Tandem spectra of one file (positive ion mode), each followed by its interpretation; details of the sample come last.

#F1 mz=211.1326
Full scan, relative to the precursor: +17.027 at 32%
64.003 ... 177
72.011 ... 174
105.034 ... 202 C7H5O+ (C5H14O2 lost)
123.081 ... 205 C8H11O+ (C4H8O2 lost)
128.019 ... 687
147.050 ... 279
149.060 ... 999 C9H9O2+ (C3H10O lost)
151.076 ... 286 C9H11O2+ (C3H8O lost)
153.091 ... 371 C9H13O2+ (C3H6O lost)
170.066 ... 279
211.133 ... 410 C12H19O3+ precursor
Annotation: Tentative composition C12H19O3+. (p = 0.58). Retention 7.0 min. Energy setting: 30.

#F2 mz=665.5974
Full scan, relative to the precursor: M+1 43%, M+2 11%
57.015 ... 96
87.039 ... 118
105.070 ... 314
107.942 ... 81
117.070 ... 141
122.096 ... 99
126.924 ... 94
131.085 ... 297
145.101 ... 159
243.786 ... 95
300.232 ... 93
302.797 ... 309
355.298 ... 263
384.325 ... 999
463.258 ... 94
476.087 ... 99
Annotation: Unknown. Retention 7.0 min. Energy setting: 30.

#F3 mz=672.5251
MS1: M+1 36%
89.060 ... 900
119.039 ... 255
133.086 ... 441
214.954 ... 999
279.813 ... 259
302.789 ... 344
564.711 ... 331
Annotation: Tentative composition C34H74NO11+. Retention 7.0 min. Energy setting: 30.

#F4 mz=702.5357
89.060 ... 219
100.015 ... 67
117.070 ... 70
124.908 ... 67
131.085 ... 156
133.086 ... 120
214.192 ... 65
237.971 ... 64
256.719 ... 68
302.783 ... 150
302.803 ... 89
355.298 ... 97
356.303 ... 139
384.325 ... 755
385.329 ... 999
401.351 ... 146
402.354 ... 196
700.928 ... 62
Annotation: No annotation. The spectrum may be mixed. Retention 7.0 min. Energy setting: 30.

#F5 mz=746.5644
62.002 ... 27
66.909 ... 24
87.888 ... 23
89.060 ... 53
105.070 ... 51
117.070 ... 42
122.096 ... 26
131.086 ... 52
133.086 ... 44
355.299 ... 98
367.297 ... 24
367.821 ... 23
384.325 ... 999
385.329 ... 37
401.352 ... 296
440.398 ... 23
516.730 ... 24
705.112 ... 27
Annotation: Unknown. The spectrum may be mixed. Retention 7.0 min. Energy setting: 30.

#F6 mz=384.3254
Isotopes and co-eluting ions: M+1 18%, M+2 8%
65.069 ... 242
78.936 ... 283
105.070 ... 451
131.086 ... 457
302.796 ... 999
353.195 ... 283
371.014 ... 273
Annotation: No confident match or formula. Retention 7.0 min. Energy setting: 30.

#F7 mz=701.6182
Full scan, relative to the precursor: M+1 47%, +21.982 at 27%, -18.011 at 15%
53.016 ... 21
87.915 ... 22
105.070 ... 81 C8H9+
117.070 ... 50 C9H9+
122.097 ... 24
131.086 ... 68 C10H11+
145.101 ... 31
201.164 ... 22
215.179 ... 27
302.799 ... 57
355.300 ... 136 C25H39O+
367.300 ... 54 C26H39O+
384.325 ... 999
401.352 ... 221
Annotation: Tentative composition C44H81N2O4+. (p = 0.67). Retention 7.0 min. Energy setting: 30.
Possible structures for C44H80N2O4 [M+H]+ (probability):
CCCCCCC(O)CCCCCCCCCCC(=O)NCc1cccc(CNC(=O)CCCCCCCCCCC(O)CCCCCC)c1 (33%)
none of these (67%)

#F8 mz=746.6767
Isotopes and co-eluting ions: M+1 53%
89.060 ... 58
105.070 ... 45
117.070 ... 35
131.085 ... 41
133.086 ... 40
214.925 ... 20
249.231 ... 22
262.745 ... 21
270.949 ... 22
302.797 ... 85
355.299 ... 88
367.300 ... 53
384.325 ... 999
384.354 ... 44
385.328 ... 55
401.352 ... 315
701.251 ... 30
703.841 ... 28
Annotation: Formula candidates: C44H93NO5P+ (score 0.22, explains 57%); C46H88N3O4+ (score 0.09, explains 63%). Retention 7.0 min. Energy setting: 30.

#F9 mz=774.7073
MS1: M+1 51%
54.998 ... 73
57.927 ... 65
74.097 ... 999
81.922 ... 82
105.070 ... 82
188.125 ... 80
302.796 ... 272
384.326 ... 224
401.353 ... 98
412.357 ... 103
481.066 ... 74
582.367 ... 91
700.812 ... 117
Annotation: No confident match or formula. Retention 7.0 min. Energy setting: 30.

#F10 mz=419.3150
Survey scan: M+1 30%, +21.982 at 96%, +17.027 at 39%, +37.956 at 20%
57.071 ... 551 C4H9+
71.086 ... 999 C5H11+
85.102 ... 506 C6H13+
149.023 ... 968 C8H5O3+
302.782 ... 337
302.802 ... 310
Annotation: Likely formula C26H42O4 ([M+H]+, ion C26H43O4+). (p = 0.96). Retention 7.0 min. Energy setting: 30.
Possible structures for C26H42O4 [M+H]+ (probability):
Diisononyl phthalate, CC(C)CCCCCCOC(=O)c1ccccc1C(=O)OCCCCCCC(C)C (30%)
Bis(3,5,5-trimethylhexyl) phthalate, CC(CCOC(=O)c1ccccc1C(=O)OCCC(C)CC(C)(C)C)CC(C)(C)C (5%)
bis(2,4-dimethylheptyl) benzene-1,2-dicarboxylate, CCCC(C)CC(C)COC(=O)c1ccccc1C(=O)OCC(C)CC(C)CCC (3%)
none of these (62%)

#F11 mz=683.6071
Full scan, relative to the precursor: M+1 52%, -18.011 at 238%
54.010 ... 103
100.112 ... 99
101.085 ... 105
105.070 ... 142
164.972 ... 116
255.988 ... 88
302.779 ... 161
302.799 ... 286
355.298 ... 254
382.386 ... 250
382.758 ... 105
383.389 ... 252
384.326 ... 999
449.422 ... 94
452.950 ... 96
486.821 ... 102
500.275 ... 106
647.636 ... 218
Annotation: No confident match or formula. Retention 7.0 min. Energy setting: 30.

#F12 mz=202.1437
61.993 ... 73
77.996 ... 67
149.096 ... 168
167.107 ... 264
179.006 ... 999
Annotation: Composition C10H20NO3+; not identified further. This scan alone may not settle the call. Some main peaks are unassigned, so the spectrum may be mixed. The spectrum may be mixed. Retention 7.0 min. Energy setting: 30.

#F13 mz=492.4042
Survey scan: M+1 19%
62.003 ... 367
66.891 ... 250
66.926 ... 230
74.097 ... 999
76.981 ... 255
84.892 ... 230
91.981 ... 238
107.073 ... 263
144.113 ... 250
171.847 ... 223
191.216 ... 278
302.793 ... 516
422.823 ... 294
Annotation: Not annotated. Retention 7.0 min. Energy setting: 30.

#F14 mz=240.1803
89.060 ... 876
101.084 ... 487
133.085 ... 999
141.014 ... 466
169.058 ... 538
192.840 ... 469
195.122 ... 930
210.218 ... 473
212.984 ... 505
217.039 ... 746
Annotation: Composition C10H26NO5+; not identified further. This scan alone may not settle the call. Some main peaks are unassigned, so the spectrum may be mixed. The spectrum may be mixed. Retention 7.0 min. Energy setting: 30.

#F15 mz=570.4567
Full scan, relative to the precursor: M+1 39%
89.060 ... 999 C4H9O2+
133.086 ... 557 C6H13O3+
140.124 ... 139
174.990 ... 145
177.112 ... 182 C8H17O4+
302.799 ... 500
330.398 ... 174
Annotation: Likely formula C29H60O9 ([M+NH4]+, ion C29H64NO9+). (p = 0.88). Retention 7.0 min. Energy setting: 30.
Possible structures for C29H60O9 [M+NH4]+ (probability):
CCCCCCCCCCCCCOCCOCCOCCOCCOCCOCCOCCOCCO (30%)
CC(C)CCCCCCCCCCOCCOCCOCCOCCOCCOCCOCCOCCO (5%)
CCCCCCCCCCCCOCC(C)OCCOCCOCCOCCOCCOCCOCCO (4%)
none of these (61%)

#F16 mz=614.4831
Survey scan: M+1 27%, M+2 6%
50.944 ... 175
89.060 ... 999 C4H9O2+
133.086 ... 754 C6H13O3+
162.842 ... 170
241.979 ... 174
302.785 ... 562
452.087 ... 187
Annotation: Tentative composition C31H68NO10+. (p = 0.69). Retention 7.0 min. Energy setting: 30.
Possible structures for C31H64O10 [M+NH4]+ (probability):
CCCCCCCCCCCCCOCCOCCOCCOCCOCCOCCOCCOCCOCCO (16%)
none of these (84%)

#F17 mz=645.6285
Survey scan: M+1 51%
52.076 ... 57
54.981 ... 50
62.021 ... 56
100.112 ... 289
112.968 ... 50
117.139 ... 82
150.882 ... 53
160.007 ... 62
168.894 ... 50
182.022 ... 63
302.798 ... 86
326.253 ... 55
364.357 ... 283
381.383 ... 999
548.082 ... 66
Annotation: Unassigned. Retention 7.0 min. Energy setting: 30.

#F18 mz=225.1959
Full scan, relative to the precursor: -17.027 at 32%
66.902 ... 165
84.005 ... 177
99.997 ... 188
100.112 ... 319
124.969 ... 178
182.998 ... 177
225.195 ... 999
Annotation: Tentative composition C13H25N2O+. Retention 7.1 min. Energy setting: 30.

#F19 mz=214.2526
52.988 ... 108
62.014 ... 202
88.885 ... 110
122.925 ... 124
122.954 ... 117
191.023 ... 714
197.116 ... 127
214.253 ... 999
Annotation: Tentative composition C14H32N+. The spectrum may be mixed. Retention 7.1 min. Energy setting: 30.

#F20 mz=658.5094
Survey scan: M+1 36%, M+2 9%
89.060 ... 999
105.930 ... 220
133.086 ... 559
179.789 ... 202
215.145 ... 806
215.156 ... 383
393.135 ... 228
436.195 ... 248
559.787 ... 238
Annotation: Tentative composition C33H72NO11+. Retention 7.1 min. Energy setting: 30.

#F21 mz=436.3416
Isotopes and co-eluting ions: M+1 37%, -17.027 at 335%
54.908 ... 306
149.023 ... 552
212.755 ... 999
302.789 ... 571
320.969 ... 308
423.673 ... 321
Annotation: Composition C26H46NO4+; not identified further. Another ion of the same compound would help confirm this. Some main peaks are unassigned, so the spectrum may be mixed. Retention 7.1 min. Energy setting: 30.

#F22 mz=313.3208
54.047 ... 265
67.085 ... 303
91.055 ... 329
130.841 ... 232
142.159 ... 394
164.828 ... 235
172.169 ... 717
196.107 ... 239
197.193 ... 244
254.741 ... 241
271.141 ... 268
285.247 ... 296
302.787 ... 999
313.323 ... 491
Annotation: Tentative composition C19H41N2O+. The call may need more than this one scan. Some main peaks are unassigned, so the spectrum may be mixed. The spectrum may be mixed. Retention 7.1 min. Energy setting: 30.

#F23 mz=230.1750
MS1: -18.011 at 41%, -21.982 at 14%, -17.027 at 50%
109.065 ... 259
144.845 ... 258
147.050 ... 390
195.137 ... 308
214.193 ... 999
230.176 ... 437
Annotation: Tentative composition C12H24NO3+. This scan alone may not settle the call. Retention 7.1 min. Energy setting: 30.

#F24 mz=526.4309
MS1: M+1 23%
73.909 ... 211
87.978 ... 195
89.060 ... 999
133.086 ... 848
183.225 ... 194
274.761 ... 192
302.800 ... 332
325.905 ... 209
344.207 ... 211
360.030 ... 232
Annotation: Tentative composition C27H60NO8+. (p = 0.53). Retention 7.1 min. Energy setting: 30.

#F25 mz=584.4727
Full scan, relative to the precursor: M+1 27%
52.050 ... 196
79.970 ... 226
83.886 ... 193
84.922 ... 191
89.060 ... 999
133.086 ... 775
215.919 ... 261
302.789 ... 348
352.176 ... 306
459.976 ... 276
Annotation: Tentative composition C30H66NO9+. Some main peaks are unassigned, so the spectrum may be mixed. Retention 7.1 min. Energy setting: 30.

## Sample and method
MS platform: Thermo Q Exactive HF-X Orbitrap
Method: data-dependent MS2, positive mode
Run type: pooled QC
Sample metadata: material: Hep3B Cells; chromatography: Reversed phase; Thermo Accucore C30 (150 x 2.1mm,2.6um)
Data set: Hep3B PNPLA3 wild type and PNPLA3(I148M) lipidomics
